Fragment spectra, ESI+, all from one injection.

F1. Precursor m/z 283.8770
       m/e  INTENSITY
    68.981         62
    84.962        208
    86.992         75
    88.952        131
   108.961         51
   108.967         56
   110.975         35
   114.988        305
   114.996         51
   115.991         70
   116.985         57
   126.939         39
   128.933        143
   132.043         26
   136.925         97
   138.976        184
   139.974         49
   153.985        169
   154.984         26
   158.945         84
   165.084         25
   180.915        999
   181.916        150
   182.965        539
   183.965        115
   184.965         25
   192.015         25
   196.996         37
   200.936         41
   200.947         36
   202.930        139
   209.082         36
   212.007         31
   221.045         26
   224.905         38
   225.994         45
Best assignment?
Reads as inorganic or metal-containing ion. Estimated probability 0.80. RT = 0.4 min

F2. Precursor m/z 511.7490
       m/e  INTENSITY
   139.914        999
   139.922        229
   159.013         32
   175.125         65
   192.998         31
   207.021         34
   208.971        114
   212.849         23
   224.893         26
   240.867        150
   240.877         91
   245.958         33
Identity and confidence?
Reads as inorganic or metal-containing ion. Estimated probability 0.65. RT = 0.4 min

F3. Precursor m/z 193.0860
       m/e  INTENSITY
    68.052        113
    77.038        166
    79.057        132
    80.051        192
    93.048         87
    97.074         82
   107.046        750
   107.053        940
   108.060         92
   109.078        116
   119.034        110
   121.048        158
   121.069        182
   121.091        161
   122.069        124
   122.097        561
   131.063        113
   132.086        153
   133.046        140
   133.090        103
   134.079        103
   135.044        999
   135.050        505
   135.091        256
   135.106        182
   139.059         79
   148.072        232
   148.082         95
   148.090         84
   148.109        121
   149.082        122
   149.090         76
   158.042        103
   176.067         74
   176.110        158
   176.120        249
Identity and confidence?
Ion formula probably C11H13O3+. Some main peaks are unassigned, so the spectrum may be mixed. RT = 0.5 min

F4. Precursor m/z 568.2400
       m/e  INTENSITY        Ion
   120.080         58  C8H10N+
   127.036         32
   128.039         34
   135.083         55
   149.062         35
   178.122         93 C11H16NO+
   187.088         32
   193.070         35
   213.136         69
   216.060         40
   226.132         39
   226.146         44 C12H20NO3+
   242.059         35
   244.154        999 C12H22NO4+
   262.164        222 C12H24NO5+
   262.178        108
   263.120         45
   272.325         45
   287.124         53
   293.119         56 C19H17O3+
   294.120         32
   344.095         48
   347.167         34
   349.068         34
   354.182         60
   371.190         34
   397.030         93
   405.044         44
   411.254         50
   412.095         35
   420.099         45
   442.163         40
   453.209         53 C23H33O9+ (C4H5NO3 lost)
   514.186         35
   550.246        217
   550.264         84
Identity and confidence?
Ion formula probably C27H38NO12+. Estimated probability 0.51. RT = 1.9 min

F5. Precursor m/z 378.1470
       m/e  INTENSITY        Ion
    72.046        209
    81.054        130
    86.098        153  C5H12N+
    91.055        109    C7H7+
    96.044        124  C5H6NO+
   111.057        121
   114.052        127
   116.044        162 C3H6N3O2+
   126.055        124 C6H8NO2+
   127.041        127
   130.051        153 C5H8NO3+
   132.110        139
   140.090         97
   150.097        186
   162.107        251 C6H16N3S+
   164.107        195 C10H14NO+
   170.073        201
   172.097        292 C8H14NO3+
   182.113        124 C5H16N3O4+ (C13H8S lost)
   182.126        208
   187.092        109 C8H15N2OS+ (C10H9NO3 lost)
   190.072         97
   199.056        100
   200.128        785 C10H18NO3+ (C8H6N2OS lost)
   200.141        167
   203.052        100 C12H11OS+ (C6H13N3O3 lost)
   218.129        133 C12H16N3O+ (C6H8O3S lost)
   218.146        115
   228.125        999 C11H18NO4+ (C7H6N2S lost)
   240.030        115 C10H10NO4S+ (C8H14N2 lost)
   246.128        625
   246.140        933
   247.133        118
   256.141        142
   275.101        118 C14H15N2O4+ (C4H9NS lost)
   276.103        118
Annotation?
Ion formula probably C18H24N3O4S+. Another ion of the same compound would help confirm this. Estimated probability 0.53. RT = 2.0 min

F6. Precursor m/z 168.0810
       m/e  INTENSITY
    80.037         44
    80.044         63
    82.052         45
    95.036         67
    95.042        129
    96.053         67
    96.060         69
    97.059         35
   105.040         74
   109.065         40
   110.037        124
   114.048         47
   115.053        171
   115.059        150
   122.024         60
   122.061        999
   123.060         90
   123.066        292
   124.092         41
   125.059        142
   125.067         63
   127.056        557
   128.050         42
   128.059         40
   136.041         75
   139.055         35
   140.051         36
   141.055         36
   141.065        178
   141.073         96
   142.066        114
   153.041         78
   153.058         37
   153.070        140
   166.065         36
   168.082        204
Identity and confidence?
Ion formula probably C12H10N+. This spectrum alone may not be enough to confirm it. Some main peaks are unassigned, so the spectrum may be mixed. RT = 3.4 min

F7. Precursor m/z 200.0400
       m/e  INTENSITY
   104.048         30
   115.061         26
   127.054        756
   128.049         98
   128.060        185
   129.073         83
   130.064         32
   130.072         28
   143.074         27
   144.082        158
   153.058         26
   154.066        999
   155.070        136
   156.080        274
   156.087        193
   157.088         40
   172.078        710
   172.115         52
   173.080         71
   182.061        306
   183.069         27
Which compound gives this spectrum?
Likely calcium adduct ion: CaC5H12N4S+. Estimated probability 0.50. RT = 4.1 min

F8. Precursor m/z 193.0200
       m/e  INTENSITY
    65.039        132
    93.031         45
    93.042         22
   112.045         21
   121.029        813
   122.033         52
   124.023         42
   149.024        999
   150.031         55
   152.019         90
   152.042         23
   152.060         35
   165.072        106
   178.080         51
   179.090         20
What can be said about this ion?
Likely calcium adduct ion: CaC5H13O3S+. Estimated probability 0.51. RT = 4.6 min

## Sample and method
Source given for the study: cover crops
Preparation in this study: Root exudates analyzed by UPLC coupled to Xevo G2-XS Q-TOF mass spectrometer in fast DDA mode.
Material: root exudate
Dataset: CoverCrop RootExudates LCMS/MS DDA
